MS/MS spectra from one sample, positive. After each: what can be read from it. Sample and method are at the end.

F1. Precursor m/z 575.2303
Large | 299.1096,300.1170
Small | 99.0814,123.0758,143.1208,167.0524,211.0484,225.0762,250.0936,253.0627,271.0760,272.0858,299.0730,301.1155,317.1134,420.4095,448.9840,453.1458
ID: [2M+Na]+ of C12H20O7; best candidate, uncertain: Triethyl citrate, CCOC(=O)CC(O)(CC(=O)OCC)C(=O)OCC. Another ion of the same compound would help confirm this. (p = 0.55). Retention time: 3.8 min.
Peaks:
  299.1096 C12H20NaO7+
  299.0730 C11H16NaO8+
  271.0760 C19H11O2+
  225.0762 C11H13O5+
  99.0814 C6H11O+

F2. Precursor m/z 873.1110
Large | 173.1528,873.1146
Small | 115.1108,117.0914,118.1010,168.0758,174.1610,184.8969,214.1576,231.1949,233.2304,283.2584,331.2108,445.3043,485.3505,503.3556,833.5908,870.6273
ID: Low-mass fragments fit 117.0914 C6H13O2+. Formula: undetermined. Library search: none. Retention time: 8.1 min.

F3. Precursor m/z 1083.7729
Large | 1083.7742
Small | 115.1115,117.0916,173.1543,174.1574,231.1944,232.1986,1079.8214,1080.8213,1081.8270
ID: Low-mass fragments fit 117.0916 C6H13O2+. Formula: undetermined. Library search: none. Retention time: 8.2 min.

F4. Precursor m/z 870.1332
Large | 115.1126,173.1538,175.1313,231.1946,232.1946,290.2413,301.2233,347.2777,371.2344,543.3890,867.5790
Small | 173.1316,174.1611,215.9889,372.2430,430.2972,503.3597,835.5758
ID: Low-mass fragments fit 115.1126 C7H15O+. Formula: undetermined. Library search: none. Retention time: 8.4 min.

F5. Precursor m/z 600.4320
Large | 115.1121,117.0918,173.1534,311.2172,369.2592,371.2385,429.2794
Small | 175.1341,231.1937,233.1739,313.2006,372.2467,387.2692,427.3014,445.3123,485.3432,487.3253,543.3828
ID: Low-mass fragments fit 117.0918 C6H13O2+, 115.1121 C7H15O+. Formula: undetermined. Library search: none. Retention time: 8.5 min.

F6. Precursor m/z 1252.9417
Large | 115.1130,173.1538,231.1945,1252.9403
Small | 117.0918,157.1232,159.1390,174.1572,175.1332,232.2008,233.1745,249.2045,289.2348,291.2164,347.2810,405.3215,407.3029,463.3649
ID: Low-mass fragments fit 157.1232 C9H17O2+, 117.0918 C6H13O2+. Formula: undetermined. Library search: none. Retention time: 8.7 min.

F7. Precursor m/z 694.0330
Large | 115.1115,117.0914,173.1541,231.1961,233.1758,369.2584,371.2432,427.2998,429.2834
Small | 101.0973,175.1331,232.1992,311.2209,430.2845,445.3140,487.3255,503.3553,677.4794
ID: Low-mass fragments fit 117.0914 C6H13O2+. Formula: undetermined. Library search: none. Retention time: 8.9 min.

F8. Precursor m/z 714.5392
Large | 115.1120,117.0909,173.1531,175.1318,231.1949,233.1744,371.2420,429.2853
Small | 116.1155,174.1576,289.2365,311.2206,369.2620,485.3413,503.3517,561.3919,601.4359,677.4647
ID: Tentative formulas, best first: C40H77NO7P+ 0.25. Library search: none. Retention time: 9.1 min.

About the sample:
Source: Homo sapiens
Acquired on: maXis
Material: axilla skin swab
Clinical group: transplant recipients, chronic illness
Treatment: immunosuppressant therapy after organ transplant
Side: Left
Method: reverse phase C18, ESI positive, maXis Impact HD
Extract: methanol 100%
Time: clinic visit
Project: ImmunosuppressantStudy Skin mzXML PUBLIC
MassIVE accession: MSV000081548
